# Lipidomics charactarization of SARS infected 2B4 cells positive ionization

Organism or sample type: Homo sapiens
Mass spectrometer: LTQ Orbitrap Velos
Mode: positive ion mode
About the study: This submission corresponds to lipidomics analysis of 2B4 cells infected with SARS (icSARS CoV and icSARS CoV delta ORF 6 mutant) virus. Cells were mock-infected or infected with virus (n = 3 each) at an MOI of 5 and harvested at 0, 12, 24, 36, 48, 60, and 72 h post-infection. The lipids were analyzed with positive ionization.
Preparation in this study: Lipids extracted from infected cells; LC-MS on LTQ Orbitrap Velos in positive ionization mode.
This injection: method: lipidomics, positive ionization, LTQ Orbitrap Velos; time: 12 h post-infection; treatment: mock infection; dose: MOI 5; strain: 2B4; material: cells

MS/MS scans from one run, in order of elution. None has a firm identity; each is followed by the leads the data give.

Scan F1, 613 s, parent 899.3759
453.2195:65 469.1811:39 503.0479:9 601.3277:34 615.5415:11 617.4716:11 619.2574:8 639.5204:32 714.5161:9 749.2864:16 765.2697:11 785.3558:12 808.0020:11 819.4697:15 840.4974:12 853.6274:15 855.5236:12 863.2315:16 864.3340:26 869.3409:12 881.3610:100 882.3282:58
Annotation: Neutral losses: H2O to 881.3610, H2O + NH3 to 864.3340.

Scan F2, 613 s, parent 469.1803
129.0539:4 133.0640:100[C9H9O+] 151.0745:4 169.0462:7[C6H10NaO4+] 279.1209:4 297.1317:3 319.1133:86 321.1288:7 469.1814:87[C24H30NaO8+ (precursor)]
Annotation: C24H30NaO8+; most likely C24H30O8 as [M+Na]+. No structure assigned. (p = 0.83)

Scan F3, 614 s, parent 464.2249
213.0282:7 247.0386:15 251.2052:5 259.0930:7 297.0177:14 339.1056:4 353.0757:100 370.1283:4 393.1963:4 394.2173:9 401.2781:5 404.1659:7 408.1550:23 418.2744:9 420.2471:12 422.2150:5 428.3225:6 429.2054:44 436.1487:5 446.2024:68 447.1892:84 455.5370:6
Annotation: Ion formula probably C24H34NO8+. This ion alone may not settle the call. Some main peaks are unassigned, so the spectrum may be mixed.

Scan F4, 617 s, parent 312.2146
121.0641:5[C8H9O+ (loss of C9H21NO3)] 121.1003:4[C9H13+ (loss of C8H17NO4)] 123.0433:25[C7H7O2+ (loss of C10H23NO2)] 133.0637:4 135.0795:4 147.1158:5[C11H15+ (loss of C6H15NO4)] 161.0949:12[C11H13O+ (loss of C6H17NO3)] 165.0535:100[C9H9O3+ (loss of C8H21NO)] 165.0885:3 165.1263:15[C11H17O+ (loss of C6H13NO3)] 179.1062:2 183.0641:12[C9H11O4+ (loss of C8H19N)] 203.1056:6 206.0798:6 210.1190:4 231.1734:2 238.1142:3 249.1832:7[C16H25O2+ (loss of CH5NO2)] 259.1675:5[C17H23O2+ (loss of 2 H2O + NH3)] 267.1938:27[C16H27O3+ (loss of CH3NO)] 277.1768:6[C17H25O3+ (loss of H2O + NH3)]
Annotation: C17H30NO4+; most likely C17H26O4 as [M+NH4]+. No structure assigned. (p = 0.86)

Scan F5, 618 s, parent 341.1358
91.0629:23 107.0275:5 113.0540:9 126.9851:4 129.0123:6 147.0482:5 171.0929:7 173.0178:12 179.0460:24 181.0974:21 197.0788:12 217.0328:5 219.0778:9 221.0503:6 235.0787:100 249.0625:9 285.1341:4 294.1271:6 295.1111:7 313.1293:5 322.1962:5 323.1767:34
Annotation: Ion formula probably C20H21O5+. This scan alone may not settle the call. Some main peaks are unassigned, so the spectrum may be mixed.

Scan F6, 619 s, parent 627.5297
91.0538:18[C7H7+] 93.0694:12[C7H9+] 95.0851:41[C7H11+] 97.1007:15[C7H13+] 105.0692:16[C8H9+] 107.0850:8[C8H11+] 109.1006:21[C8H13+] 111.1163:6[C8H15+] 117.0692:8[C9H9+] 119.0849:25[C9H11+] 121.1005:10[C9H13+] 123.1161:14[C9H15+] 131.0848:9[C10H11+] 133.1004:19[C10H13+] 135.1158:6[C10H15+] 145.1002:6[C11H13+] 147.1158:9[C11H15+] 157.1003:6[C12H13+] 203.1782:16[C15H23+] 341.3027:100[C21H41O3+] 395.3131:9[C24H43O4+] 627.5309:22[C41H71O4+ (precursor)]
Annotation: Ion formula probably C41H71O4+.

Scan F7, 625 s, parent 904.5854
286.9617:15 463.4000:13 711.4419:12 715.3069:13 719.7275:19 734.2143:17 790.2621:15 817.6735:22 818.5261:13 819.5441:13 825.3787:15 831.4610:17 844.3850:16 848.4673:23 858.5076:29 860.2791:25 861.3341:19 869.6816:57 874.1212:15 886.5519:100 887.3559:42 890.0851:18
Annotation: Ion formula probably C47H87NO13P+. This scan alone may not settle the call.

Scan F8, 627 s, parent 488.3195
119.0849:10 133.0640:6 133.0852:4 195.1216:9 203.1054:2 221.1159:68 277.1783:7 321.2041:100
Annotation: No confident match or formula.

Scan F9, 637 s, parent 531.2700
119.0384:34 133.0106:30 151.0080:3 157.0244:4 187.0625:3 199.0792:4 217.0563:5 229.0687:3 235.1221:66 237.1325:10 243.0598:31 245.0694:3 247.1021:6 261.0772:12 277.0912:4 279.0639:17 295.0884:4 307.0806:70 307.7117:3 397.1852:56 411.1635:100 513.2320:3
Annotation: Ion formula probably C33H39O6+. This ion alone may not settle the call. Some main peaks are unassigned, so the spectrum may be mixed.

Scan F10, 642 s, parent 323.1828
101.0592:6[C5H9O2+] 107.0485:4[C7H7O+] 149.0588:10[C9H9O2+ (loss of C9H18O3)] 159.0795:2 161.0799:16[C7H13O4+ (loss of C11H14O)] 163.1107:60[C11H15O+ (loss of C7H12O4)] 205.1211:2 267.1212:19[C14H19O5+ (loss of C4H8)] 323.1833:100[C18H27O5+ (precursor)]
Annotation: Ion formula probably C18H27O5+. (p = 0.60).
Candidates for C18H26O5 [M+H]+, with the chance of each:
- CC(C)(C)c1cc(CCC(=O)OCC2(CO)COC2)ccc1O (in silico): 0.14
- something else: 0.86

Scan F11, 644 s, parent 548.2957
397.2759:2 412.2515:2 414.2728:3 419.2088:3 434.4879:2 435.1940:13[C30H27O3+ (loss of C3H15NO3)] 443.2492:2 454.2473:3 455.3260:3 457.3451:3 461.1088:6 475.3500:10 488.2929:3 502.2807:4 504.3037:4 512.3063:3 513.3304:25 516.2940:2 518.3388:2 530.2985:32 531.2714:100[C33H39O6+ (loss of NH3)] 532.1835:2
Annotation: Ion formula probably C33H42NO6+. This scan alone may not settle the call. (p = 0.71)

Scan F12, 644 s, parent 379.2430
101.0593:3 149.0589:4 161.0799:9[C7H13O4+] 163.1108:16[C11H15O+] 219.1730:29[C15H23O+ (loss of C7H12O4)] 221.1160:2 267.1213:11[C14H19O5+ (loss of C8H16)] 323.1834:100[C18H27O5+ (loss of C4H8)] 379.2457:23[C22H35O5+ (precursor)]
Annotation: Ion formula probably C22H35O5+. (p = 0.81).
Candidates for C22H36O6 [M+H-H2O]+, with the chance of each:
- CC(C)(C)c1cc(CCC(=O)OCC(CO)(CO)CO)cc(C(C)(C)C)c1O: 0.30
- something else: 0.70

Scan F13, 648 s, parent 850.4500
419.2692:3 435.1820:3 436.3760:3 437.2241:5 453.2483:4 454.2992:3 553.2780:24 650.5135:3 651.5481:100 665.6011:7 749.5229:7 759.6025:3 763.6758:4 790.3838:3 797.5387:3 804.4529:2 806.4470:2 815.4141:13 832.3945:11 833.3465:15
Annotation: Ion formula probably C42H69NNaO15+. This scan alone may not settle the call. Some main peaks are unassigned, so the spectrum may be mixed.

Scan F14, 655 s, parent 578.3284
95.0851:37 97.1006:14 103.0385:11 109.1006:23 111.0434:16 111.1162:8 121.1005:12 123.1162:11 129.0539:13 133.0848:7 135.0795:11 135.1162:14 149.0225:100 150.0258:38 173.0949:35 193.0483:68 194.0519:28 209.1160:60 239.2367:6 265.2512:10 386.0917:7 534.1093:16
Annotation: Low-mass fragments fit 111.1162 C8H15+, 97.1006 C7H13+.

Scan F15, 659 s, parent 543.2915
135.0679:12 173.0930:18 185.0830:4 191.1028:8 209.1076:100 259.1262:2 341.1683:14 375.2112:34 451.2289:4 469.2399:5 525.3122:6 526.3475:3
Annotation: Ion formula probably C31H43O8+. This scan alone may not settle the call. Some main peaks are unassigned, so the spectrum may be mixed.

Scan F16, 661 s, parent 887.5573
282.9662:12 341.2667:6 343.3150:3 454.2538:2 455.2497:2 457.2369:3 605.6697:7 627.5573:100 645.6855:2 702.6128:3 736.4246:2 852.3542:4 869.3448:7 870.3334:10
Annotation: Likely the lipid PI 36:1 (C45H85O13P, [M+Na]+). This scan alone may not settle the call. (p = 0.79)

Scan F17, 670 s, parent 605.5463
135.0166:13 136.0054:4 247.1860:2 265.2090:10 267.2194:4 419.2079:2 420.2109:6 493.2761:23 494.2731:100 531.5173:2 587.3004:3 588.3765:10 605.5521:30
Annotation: Ion formula probably C39H73O4+. Some main peaks are unassigned, so the spectrum may be mixed.

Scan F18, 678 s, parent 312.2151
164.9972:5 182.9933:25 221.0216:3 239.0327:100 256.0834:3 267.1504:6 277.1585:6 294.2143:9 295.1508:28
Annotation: Composition C17H30NO4+; not identified further. This scan alone may not settle the call. Some main peaks are unassigned, so the spectrum may be mixed.

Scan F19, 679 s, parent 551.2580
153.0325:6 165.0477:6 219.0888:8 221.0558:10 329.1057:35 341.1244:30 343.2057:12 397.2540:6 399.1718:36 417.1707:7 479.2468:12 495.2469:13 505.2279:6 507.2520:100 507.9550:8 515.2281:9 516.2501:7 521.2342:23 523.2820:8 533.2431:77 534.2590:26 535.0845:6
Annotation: Ion formula probably C30H40NaO8+. This scan alone may not settle the call.

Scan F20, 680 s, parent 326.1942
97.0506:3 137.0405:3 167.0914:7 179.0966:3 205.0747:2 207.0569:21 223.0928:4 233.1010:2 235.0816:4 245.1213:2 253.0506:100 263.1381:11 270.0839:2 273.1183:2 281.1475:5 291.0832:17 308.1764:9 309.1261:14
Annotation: Ion formula probably C17H28NO5+. This scan alone may not settle the call. Some main peaks are unassigned, so the spectrum may be mixed.

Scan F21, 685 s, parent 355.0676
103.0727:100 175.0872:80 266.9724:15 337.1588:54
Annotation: Reads as siloxane background ion. This scan alone may not settle the call. (p = 0.93)

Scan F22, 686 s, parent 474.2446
132.9856:30 151.0416:2 193.0361:11 246.0448:2 247.0356:3 248.0572:5[C12H10NO5+] 279.0761:4 283.0039:5 324.0660:13 340.0669:5 380.0931:2 397.1692:5 398.1565:4 415.1969:35 428.1871:3 439.2448:6 456.1940:18 457.2236:100[C26H33O7+ (loss of NH3)]
Annotation: Ion formula probably C26H36NO7+. This scan alone may not settle the call. (p = 0.72)
